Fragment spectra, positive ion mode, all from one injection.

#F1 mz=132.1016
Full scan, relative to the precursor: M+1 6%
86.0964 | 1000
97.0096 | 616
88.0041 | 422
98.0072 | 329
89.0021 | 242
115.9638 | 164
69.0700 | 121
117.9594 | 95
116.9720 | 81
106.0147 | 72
Likely formula C6H13NO2 ([M+H]+, ion C6H14NO2+). Much of the strong signal is not assigned to this ion. Retention time: 10.9 min. Collision energy 40.

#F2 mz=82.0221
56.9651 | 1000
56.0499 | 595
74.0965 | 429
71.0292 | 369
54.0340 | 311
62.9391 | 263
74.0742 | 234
No confident match or formula. The spectrum may be mixed. Retention time: 10.0 min. Collision energy 40.

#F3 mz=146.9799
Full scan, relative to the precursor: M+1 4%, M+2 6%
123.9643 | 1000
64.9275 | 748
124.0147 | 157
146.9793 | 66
Reads as inorganic or metal-containing ion. Estimated probability 0.80. Retention time: 11.2 min. Collision energy 40.

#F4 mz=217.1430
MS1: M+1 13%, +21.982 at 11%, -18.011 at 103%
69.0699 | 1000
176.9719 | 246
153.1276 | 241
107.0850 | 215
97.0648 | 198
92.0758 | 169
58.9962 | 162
Best ion formula, uncertain: C11H21O4+. Estimated probability 0.90. Retention time: 10.4 min. Collision energy 40.
Fragment ions: m/z 69.0699 C5H9+ | m/z 97.0648 C6H9O+ | m/z 107.0850 C8H11+ | m/z 153.1276 C10H17O+ loss of CH2O2 + H2O

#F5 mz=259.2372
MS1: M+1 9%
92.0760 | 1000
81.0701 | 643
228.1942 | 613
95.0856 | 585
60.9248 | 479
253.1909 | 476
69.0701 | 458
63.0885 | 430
Best ion formula, uncertain: C14H31N2O2+. A better scan would help confirm this. Much of the strong signal is not assigned to this ion. Retention time: 11.2 min. Collision energy 40.

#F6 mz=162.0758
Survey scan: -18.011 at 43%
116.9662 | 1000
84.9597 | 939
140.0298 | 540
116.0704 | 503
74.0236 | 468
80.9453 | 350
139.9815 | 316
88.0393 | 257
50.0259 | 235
Likely formula C6H11NO4 ([M+H]+, ion C6H12NO4+). Much of the strong signal is not assigned to this ion. Retention time: 10.1 min. Collision energy 40.

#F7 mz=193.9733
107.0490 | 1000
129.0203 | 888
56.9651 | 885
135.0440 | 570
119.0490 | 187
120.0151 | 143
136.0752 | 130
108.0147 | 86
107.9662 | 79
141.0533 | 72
Not annotated. The spectrum may be mixed. Retention time: 10.0 min. Collision energy 40.

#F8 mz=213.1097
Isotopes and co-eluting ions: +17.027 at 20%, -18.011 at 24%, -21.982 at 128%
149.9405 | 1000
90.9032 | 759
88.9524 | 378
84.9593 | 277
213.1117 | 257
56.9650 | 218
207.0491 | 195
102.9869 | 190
Reads as inorganic or metal-containing ion. Estimated probability 0.80. Retention time: 10.0 min. Collision energy 40.

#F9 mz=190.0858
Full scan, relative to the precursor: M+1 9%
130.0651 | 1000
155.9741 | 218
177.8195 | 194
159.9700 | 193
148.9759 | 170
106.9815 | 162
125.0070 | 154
Likely formula C11H11NO2 ([M+H]+, ion C11H12NO2+). Much of the strong signal is not assigned to this ion. Retention time: 10.6 min. Collision energy 40.

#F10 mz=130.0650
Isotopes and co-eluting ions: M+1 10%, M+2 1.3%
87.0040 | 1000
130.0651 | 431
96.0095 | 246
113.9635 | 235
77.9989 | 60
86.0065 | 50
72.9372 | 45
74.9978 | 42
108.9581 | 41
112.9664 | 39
Ion formula C9H8N+; adduct and structure open. May be an in-source fragment. Much of the strong signal is not assigned to this ion. Retention time: 10.6 min. Collision energy 40.

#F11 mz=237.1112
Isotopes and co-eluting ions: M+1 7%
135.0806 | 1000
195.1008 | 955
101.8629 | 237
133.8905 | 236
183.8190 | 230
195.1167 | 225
Best ion formula, uncertain: C13H17O4+. Another ion of the same compound would help confirm this. Estimated probability 0.80. Retention time: 10.5 min. Collision energy 40.
Fragment ions: m/z 135.0806 C9H11O+ | m/z 195.1008 C11H15O3+ loss of C2H2O

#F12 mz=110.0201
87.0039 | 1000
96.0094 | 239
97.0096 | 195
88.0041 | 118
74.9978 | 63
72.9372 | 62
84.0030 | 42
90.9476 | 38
Probably not a sample metabolite as such: magnesium adduct ion, MgC2H4N3O+. A better scan would help confirm this. Estimated probability 0.90. Retention time: 11.4 min. Collision energy 40.

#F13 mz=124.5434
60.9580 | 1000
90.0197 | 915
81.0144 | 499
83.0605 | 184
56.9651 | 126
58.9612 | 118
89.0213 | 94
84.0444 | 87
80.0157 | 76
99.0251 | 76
No annotation. The spectrum may be mixed. Retention time: 10.7 min. Collision energy 40.

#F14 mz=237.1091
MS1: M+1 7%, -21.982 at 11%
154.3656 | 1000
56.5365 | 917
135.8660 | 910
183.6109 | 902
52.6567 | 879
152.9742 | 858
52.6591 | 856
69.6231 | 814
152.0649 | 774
Best ion formula, uncertain: C11H18NaO4+. Another ion of the same compound would help confirm this. Much of the strong signal is not assigned to this ion. Retention time: 10.1 min. Collision energy 40.

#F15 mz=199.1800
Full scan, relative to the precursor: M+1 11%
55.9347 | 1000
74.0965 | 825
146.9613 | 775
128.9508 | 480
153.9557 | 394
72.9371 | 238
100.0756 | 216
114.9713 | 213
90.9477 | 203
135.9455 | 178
Best ion formula, uncertain: C11H23N2O+. This spectrum alone may not be enough to confirm it. Much of the strong signal is not assigned to this ion. Retention time: 10.7 min. Collision energy 40.

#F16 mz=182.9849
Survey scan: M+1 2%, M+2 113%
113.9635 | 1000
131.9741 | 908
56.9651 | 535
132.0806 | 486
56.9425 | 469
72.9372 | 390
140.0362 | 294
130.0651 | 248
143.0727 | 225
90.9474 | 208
Reads as inorganic or metal-containing ion. A better scan would help confirm this. Estimated probability 0.78. Retention time: 11.5 min. Collision energy 40.

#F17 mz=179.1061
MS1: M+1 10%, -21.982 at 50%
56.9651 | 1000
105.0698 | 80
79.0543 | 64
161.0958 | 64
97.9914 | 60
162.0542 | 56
Likely formula C11H14O2 ([M+H]+, ion C11H15O2+). Much of the strong signal is not assigned to this ion. Retention time: 9.9 min. Collision energy 40.

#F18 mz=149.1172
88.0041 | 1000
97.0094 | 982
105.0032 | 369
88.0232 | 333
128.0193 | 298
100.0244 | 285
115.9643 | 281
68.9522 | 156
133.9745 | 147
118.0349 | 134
Not annotated. The spectrum may be mixed. Retention time: 10.2 min. Collision energy 40.

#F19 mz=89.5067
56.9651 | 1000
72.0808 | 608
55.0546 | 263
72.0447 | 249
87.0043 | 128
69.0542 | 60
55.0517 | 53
Unassigned. Retention time: 10.5 min. Collision energy 40.

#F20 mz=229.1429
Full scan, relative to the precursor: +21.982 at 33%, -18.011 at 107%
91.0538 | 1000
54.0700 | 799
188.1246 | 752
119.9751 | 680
Best ion formula, uncertain: C12H21O4+. Much of the strong signal is not assigned to this ion. Retention time: 10.5 min. Collision energy 40.

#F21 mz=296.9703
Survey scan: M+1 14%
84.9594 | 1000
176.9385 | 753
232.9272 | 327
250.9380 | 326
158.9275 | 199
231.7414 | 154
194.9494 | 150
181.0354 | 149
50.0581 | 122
Reads as inorganic or metal-containing ion. Estimated probability 0.80. Retention time: 10.7 min. Collision energy 40.

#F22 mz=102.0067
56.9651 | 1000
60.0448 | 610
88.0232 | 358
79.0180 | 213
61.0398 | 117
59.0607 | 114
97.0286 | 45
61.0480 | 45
No annotation. The spectrum may be mixed. Retention time: 10.7 min. Collision energy 40.

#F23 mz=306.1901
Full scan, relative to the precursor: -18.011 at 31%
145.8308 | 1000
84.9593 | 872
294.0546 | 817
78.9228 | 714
Best ion formula, uncertain: C14H28NO6+. Another ion of the same compound would help confirm this. Much of the strong signal is not assigned to this ion. Retention time: 10.5 min. Collision energy 40.

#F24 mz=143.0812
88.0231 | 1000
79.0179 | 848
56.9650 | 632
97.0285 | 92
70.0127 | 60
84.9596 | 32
Best ion formula, uncertain: C6H11N2O2+. This spectrum alone may not be enough to confirm it. Much of the strong signal is not assigned to this ion. The spectrum may be mixed. Retention time: 11.0 min. Collision energy 40.

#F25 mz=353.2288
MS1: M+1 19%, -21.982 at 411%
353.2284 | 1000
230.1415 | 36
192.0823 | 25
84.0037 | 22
Ion formula C18H34NaO5+; adduct and structure open. Another ion of the same compound would help confirm this. Retention time: 11.0 min. Collision energy 40.

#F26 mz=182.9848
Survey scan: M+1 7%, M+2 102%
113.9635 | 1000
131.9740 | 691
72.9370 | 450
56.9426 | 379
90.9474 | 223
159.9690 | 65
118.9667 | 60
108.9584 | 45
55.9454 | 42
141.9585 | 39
Reads as inorganic or metal-containing ion. Estimated probability 0.80. Retention time: 11.1 min. Collision energy 40.

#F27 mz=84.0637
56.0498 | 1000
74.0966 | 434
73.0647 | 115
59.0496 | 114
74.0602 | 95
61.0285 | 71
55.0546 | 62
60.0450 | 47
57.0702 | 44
Ion formula C4H7N2+; adduct and structure open. What was isolated is the M+1 isotope of that ion. Estimated probability 0.98. The spectrum may be mixed. Retention time: 10.6 min. Collision energy 40.

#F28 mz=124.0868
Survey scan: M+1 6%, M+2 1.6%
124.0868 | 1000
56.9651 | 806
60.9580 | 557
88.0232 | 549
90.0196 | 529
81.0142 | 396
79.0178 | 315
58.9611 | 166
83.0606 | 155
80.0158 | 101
Best ion formula, uncertain: C6H10N3+. Another ion of the same compound would help confirm this. Much of the strong signal is not assigned to this ion. Retention time: 11.3 min. Collision energy 40.

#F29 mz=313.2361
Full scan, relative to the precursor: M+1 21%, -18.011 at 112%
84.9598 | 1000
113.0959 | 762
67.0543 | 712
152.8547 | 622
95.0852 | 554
Best ion formula, uncertain: C18H33O4+. A better scan would help confirm this. Estimated probability 0.69. Retention time: 11.4 min. Collision energy 40.
Fragment ions: m/z 67.0543 C5H7+ | m/z 95.0852 C7H11+ | m/z 113.0959 C7H13O+

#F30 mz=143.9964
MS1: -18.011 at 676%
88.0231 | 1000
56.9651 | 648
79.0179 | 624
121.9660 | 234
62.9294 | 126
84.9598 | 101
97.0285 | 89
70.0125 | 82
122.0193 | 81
Unassigned. Retention time: 10.6 min. Collision energy 40.

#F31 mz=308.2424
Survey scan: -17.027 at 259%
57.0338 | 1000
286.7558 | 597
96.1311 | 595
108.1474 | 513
Ion formula C15H34NO5+; adduct and structure open. Another ion of the same compound would help confirm this. Much of the strong signal is not assigned to this ion. Retention time: 10.4 min. Collision energy 40.

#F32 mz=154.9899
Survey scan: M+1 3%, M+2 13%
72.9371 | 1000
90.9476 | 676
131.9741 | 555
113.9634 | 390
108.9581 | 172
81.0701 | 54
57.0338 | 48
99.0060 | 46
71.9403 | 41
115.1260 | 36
Reads as inorganic or metal-containing ion. Estimated probability 0.80. Retention time: 10.2 min. Collision energy 40.

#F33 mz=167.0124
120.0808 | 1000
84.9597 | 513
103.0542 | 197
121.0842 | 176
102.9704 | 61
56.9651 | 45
Probably not a sample metabolite as such: calcium adduct ion, CaC5H7N2O2+. A better scan would help confirm this. Estimated probability 0.84. The spectrum may be mixed. Retention time: 11.4 min. Collision energy 40.

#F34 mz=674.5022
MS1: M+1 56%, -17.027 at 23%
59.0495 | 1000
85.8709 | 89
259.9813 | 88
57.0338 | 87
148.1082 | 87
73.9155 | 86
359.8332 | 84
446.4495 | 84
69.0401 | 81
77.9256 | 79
[M+NH4]+ of C33H68O12, probably PPG (11), CC(O)COC(C)COC(C)COC(C)COC(C)COC(C)COC(C)COC(C)COC(C)COC(C)COC(C)CO. Class: Organooxygen compounds. A better scan would help confirm this. Estimated probability 0.88. Retention time: 11.5 min. Collision energy 40.
Structure candidates for C33H68O12 [M+NH4]+, most likely first: 88% PPG (11), CC(O)COC(C)COC(C)COC(C)COC(C)COC(C)COC(C)COC(C)COC(C)COC(C)COC(C)CO | 12% not listed
Fragment ions: m/z 57.0338 C3H5O+ | m/z 59.0495 C3H7O+

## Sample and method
Source: Canis lupus familiaris
MS platform: Thermo Q Exactive Orbitrap
Run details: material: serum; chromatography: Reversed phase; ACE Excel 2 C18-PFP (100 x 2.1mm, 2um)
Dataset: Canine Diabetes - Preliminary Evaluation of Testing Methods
